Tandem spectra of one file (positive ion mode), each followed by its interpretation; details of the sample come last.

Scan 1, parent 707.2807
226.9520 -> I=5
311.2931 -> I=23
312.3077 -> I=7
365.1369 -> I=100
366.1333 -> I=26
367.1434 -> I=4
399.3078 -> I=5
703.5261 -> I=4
Best ion formula, uncertain: C40H44NaO10+. Observed at 650 s.
Peaks: 365.1369 C22H21O5+

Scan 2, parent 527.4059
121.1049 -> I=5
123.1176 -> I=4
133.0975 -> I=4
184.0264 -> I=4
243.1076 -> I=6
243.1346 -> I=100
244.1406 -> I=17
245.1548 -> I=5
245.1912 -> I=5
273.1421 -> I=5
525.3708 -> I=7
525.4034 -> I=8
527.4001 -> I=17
Best ion formula, uncertain: C32H56NaO4+. Observed at 651 s.
Peaks: 527.4001 C32H56NaO4+ precursor | 243.1346 C14H20NaO2+

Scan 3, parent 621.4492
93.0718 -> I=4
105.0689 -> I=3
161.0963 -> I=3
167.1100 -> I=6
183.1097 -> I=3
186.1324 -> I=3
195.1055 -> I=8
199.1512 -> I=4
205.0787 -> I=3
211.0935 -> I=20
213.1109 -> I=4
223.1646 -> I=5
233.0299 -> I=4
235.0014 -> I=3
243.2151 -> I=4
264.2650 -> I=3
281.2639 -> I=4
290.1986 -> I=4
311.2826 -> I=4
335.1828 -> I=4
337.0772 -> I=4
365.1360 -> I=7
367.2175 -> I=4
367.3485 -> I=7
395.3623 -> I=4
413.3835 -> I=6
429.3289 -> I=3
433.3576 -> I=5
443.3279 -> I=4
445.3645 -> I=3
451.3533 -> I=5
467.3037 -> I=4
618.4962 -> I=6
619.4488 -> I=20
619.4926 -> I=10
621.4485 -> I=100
Best ion formula, uncertain: C38H62NaO5+. Another ion of the same compound would help confirm this. Observed at 655 s.

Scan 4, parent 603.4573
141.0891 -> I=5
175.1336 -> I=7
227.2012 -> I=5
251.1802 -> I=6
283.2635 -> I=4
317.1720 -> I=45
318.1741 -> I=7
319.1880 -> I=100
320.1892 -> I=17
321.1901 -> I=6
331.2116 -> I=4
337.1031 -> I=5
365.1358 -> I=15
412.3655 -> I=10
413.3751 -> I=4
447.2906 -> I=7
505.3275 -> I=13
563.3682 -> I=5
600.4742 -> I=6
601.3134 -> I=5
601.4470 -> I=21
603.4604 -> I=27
Best ion formula, uncertain: C35H64NaO6+. Observed at 659 s.
Peaks: 603.4604 C35H64NaO6+ precursor | 331.2116 C17H31O6+ | 317.1720 C17H26NaO4+ | 283.2635 C18H35O2+ | 141.0891 C6H14NaO2+
Ranked candidates for C35H64O6 [M+Na]+: Giganin, CCCCCCCCCCCCCCC(O)C(O)CCC=CCCC(O)CCCCCC(O)CC1=CC(C)OC1=O 0.10 | Murisolin, CCCCCCCCCCCCC(O)C1CCC(C(O)CCCCCCCCCCC(O)CC2=CC(C)OC2=O)O1 0.05 | CCCCCCCCCCCCCCC(O)C1CC(O)C(CCCCCCCCCC(O)CC2=CC(C)OC2=O)O1 0.04 | Corossoline, CCCCCCCCCCCCC(O)C1CCC(C(O)CCCCC(O)CCCCCCCC2=CC(C)OC2=O)O1 0.04 | Longifolicin, CCCCCCCCCCCCCCC(O)C1CCC(C(O)CCC(O)CCCCCCCC2=CC(C)OC2=O)O1 0.03 | other 0.74

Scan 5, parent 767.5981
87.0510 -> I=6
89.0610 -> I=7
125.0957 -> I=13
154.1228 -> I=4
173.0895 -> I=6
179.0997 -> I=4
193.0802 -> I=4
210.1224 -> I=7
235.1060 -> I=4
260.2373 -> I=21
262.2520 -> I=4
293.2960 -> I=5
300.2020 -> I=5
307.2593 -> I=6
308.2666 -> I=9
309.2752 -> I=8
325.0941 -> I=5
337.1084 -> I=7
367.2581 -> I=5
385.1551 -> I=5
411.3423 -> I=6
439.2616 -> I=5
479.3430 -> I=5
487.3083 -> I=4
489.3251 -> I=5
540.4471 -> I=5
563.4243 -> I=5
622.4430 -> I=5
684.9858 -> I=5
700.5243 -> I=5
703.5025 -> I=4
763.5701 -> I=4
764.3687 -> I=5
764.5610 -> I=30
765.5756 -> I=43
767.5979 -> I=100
By mass alone: 154.1228 C9H16NO+, 125.0957 C8H13O+. Formula: undetermined. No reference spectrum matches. Observed at 664 s.

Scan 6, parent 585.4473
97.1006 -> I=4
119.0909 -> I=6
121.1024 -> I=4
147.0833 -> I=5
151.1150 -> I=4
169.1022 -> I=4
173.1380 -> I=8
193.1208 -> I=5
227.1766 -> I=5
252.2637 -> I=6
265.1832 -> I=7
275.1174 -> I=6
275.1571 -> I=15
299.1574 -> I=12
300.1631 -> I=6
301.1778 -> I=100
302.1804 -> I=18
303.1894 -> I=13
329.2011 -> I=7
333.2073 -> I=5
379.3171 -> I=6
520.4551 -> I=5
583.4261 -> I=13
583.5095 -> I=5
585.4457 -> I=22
Best ion formula, uncertain: C37H61O5+. A better scan would help confirm this. Observed at 669 s.
Peaks: 585.4457 C37H61O5+ precursor | 301.1778 C19H25O3+ | 193.1208 C12H17O2+ | 97.1006 C7H13+

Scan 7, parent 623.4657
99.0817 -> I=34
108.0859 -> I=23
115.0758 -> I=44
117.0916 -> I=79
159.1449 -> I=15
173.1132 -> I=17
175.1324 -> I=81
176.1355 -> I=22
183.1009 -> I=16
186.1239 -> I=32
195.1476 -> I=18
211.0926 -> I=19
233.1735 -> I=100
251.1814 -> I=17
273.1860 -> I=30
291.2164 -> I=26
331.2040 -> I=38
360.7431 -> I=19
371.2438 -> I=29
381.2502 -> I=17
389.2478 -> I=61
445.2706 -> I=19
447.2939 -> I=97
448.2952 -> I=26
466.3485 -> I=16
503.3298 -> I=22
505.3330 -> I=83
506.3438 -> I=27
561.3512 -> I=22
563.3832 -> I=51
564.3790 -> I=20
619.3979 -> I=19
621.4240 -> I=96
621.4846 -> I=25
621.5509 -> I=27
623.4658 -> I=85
Best ion formula, uncertain: C38H64NaO5+. Another ion of the same compound would help confirm this. Some main peaks are unassigned, so the spectrum may be mixed. Observed at 669 s.

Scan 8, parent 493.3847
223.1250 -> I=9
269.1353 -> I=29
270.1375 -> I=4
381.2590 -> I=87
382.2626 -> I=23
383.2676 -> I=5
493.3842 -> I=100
Likely formula C28H54O5 ([M+Na]+, ion C28H54NaO5+). Observed at 671 s.
Peaks: 493.3842 C28H54NaO5+ precursor | 381.2590 C20H38NaO5+ | 269.1353 C12H22NaO5+
Ranked candidates for C28H54O5 [M+Na]+: 2-ethylhexyl 6-[6-(2-ethylhexoxy)-6-oxohexoxy]hexanoate, CCCCC(CC)COC(=O)CCCCCOCCCCCC(=O)OCC(CC)CCCC 0.21 | CCCCC(CC)COC(=O)CC(OCC(CC)CCCC)C(=O)OCC(CC)CCCC (in silico) 0.03 | other 0.76

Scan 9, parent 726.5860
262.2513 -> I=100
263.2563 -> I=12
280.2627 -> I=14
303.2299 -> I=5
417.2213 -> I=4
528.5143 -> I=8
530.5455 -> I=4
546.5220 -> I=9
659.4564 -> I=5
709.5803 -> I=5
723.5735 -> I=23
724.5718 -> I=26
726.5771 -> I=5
Likely formula C42H79NO8 ([M+H]+, ion C42H80NO8+). Likely class: Sphingolipids. Observed at 675 s.
Peaks: 546.5220 C36H68NO2+ | 528.5143 C36H66NO+ | 303.2299 C20H31O2+ | 280.2627 C18H34NO+ | 262.2513 C18H32N+

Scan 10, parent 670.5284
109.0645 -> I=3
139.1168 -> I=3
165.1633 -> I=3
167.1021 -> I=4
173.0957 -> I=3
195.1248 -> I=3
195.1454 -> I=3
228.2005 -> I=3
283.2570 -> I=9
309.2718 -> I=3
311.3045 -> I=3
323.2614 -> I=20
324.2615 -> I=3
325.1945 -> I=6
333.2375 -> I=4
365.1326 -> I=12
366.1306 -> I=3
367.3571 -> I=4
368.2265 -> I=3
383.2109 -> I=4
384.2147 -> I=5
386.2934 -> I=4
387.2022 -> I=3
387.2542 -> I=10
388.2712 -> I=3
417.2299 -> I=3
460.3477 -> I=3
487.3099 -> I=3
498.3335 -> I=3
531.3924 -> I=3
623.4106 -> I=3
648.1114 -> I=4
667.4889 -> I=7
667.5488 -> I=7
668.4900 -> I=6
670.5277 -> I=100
By mass alone: 165.1633 C12H21+, 109.0645 C7H9O+. Formula: undetermined. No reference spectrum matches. Observed at 683 s.

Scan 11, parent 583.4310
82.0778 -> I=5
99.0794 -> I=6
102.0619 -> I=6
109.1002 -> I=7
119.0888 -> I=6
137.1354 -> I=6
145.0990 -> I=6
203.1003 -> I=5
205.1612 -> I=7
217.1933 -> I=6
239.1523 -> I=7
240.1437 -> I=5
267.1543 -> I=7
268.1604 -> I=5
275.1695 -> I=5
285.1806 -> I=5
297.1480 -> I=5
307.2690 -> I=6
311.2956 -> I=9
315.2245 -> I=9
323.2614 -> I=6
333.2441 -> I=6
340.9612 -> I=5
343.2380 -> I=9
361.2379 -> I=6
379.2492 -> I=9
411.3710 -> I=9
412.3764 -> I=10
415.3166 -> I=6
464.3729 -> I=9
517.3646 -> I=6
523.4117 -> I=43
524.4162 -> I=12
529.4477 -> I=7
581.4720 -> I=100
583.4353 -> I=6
Best ion formula, uncertain: C35H60NaO5+. Another ion of the same compound would help confirm this. Observed at 683 s.

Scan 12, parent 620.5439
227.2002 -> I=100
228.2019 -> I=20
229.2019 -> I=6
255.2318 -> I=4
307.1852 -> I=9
Tentatively CCCCCCCCCCCCCOCCOCCOCCOCCOCCOC(=O)CCCCCCCCCCC or a related isomer (C35H70O7, [M+NH4]+). Observed at 684 s.
Peaks: 255.2318 C16H31O2+ | 227.2002 C14H27O2+
Ranked candidates for C35H70O7 [M+NH4]+: CCCCCCCCCCCCCOCCOCCOCCOCCOCCOC(=O)CCCCCCCCCCC 0.54 | other 0.46

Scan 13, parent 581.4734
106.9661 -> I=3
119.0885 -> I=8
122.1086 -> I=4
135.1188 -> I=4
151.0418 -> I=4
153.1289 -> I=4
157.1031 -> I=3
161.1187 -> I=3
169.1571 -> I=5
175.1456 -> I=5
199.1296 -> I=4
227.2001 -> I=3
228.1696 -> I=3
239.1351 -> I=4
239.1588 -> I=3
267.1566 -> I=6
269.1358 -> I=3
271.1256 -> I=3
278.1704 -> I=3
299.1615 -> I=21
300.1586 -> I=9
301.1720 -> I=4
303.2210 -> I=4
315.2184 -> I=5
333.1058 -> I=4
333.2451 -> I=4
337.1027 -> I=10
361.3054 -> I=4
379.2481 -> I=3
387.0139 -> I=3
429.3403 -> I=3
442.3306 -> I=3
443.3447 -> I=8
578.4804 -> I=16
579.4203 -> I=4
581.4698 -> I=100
Composition C33H66NaO6+; not identified further. Another ion of the same compound would help confirm this. Observed at 686 s.

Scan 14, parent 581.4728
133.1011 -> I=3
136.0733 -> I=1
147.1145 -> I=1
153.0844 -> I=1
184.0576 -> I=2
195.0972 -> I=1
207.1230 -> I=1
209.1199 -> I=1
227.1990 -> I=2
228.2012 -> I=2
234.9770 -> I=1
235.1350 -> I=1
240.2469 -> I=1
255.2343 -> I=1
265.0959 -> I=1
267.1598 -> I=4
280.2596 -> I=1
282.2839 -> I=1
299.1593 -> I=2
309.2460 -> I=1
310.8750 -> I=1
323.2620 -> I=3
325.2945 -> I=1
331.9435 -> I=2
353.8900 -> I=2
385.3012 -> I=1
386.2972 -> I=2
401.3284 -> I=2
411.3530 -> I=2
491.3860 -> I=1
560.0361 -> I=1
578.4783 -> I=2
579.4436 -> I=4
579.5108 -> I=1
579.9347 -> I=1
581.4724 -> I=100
Composition C33H66NaO6+; not identified further. Another ion of the same compound would help confirm this. Observed at 693 s.

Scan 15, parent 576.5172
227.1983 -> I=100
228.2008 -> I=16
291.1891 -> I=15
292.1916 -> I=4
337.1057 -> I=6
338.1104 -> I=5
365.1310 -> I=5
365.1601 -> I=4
Likely formula C33H66O6 ([M+NH4]+, ion C33H70NO6+). Observed at 693 s.

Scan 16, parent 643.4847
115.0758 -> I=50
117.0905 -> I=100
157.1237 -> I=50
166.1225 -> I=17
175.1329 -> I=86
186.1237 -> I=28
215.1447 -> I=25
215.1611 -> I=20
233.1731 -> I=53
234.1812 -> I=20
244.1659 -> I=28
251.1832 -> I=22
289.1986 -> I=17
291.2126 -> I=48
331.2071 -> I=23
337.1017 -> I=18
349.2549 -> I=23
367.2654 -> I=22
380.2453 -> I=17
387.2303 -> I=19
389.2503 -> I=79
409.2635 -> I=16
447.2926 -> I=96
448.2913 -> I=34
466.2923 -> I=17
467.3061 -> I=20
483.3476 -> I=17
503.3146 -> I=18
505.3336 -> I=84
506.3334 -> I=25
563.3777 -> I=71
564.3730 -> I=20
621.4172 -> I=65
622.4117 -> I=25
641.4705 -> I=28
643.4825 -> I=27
By mass alone: 166.1225 C10H16NO+, 115.0758 C6H11O2+. Formula: undetermined. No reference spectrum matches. Observed at 694 s.

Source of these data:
Species: Homo sapiens
MS platform: maXis
Study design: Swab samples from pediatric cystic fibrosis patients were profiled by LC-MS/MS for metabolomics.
Method: maXis LC-MS/MS
Clinical group: pediatric cystic fibrosis
Study: Pediatric CF samples
Accession: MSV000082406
